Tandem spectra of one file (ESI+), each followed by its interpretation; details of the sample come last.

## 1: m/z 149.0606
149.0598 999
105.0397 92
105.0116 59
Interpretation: Composition C9H9O2+; not identified further. May be an in-source fragment. Retention time: 6.1 min.

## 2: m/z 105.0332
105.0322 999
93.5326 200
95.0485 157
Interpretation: Composition C7H5O+; not identified further. May be an in-source fragment. Retention time: 2.0 min.

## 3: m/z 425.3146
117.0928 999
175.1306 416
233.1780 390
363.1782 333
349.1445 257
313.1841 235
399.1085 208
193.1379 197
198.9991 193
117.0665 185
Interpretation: Ion formula probably C21H45O8+. This scan alone may not settle the call. Much of the strong signal is not assigned to this ion. Retention time: 4.1 min.

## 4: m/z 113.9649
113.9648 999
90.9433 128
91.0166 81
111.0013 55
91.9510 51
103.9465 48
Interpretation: Likely iron adduct ion: FeC2H4NO+. This scan alone may not settle the call. Estimated probability 0.95. Retention time: 10.0 min.

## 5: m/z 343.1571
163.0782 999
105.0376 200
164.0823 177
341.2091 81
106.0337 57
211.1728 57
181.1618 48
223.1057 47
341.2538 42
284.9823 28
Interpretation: Composition C20H23O5+; not identified further. This scan alone may not settle the call. Much of the strong signal is not assigned to this ion. Retention time: 7.0 min.

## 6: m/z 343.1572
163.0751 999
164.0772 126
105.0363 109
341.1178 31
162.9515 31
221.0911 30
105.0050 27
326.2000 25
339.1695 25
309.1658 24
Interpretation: Tentatively Di(propylene glycol) dibenzoate, CC(COCC(C)OC(=O)c1ccccc1)OC(=O)c1ccccc1 (C20H22O5, [M+H]+). This scan alone may not settle the call. Estimated probability 0.52. Retention time: 3.7 min.
Assigned peaks: 163.0751: C10H11O2+
Ranked candidates for C20H22O5 [M+H]+: Di(propylene glycol) dibenzoate, CC(COCC(C)OC(=O)c1ccccc1)OC(=O)c1ccccc1 (0.52); 2-(2-benzoyloxypropoxy)propyl benzoate, CC(COC(=O)c1ccccc1)OCC(C)OC(=O)c1ccccc1 (0.09); 3-(3-benzoyloxypropoxy)propyl benzoate, O=C(OCCCOCCCOC(=O)c1ccccc1)c1ccccc1 (0.08); 2-(1-benzoyloxypropan-2-yloxy)propyl benzoate, CC(COC(=O)c1ccccc1)OC(C)COC(=O)c1ccccc1 (0.07); none of these (0.24)

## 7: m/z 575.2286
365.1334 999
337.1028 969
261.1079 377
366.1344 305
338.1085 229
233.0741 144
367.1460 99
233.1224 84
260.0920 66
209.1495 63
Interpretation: Ion C31H36NaO9+, likely [M+Na]+ of C31H36O9; structure open. Estimated probability 0.78. Retention time: 3.0 min.
Assigned peaks: 209.1495: C11H22NaO2+; 261.1079: C13H18NaO4+; 337.1028: C18H18NaO5+; 365.1334: C20H22NaO5+

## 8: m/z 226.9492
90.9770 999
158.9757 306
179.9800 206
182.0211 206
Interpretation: Likely salt cluster ion: C3H3O6Na4+. This scan alone may not settle the call. Estimated probability 0.95. Retention time: 9.7 min.

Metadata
Mass spectrometer: maXis
Run details: run type: blank; method: reverse phase C18, positive ESI, maXis II
Project: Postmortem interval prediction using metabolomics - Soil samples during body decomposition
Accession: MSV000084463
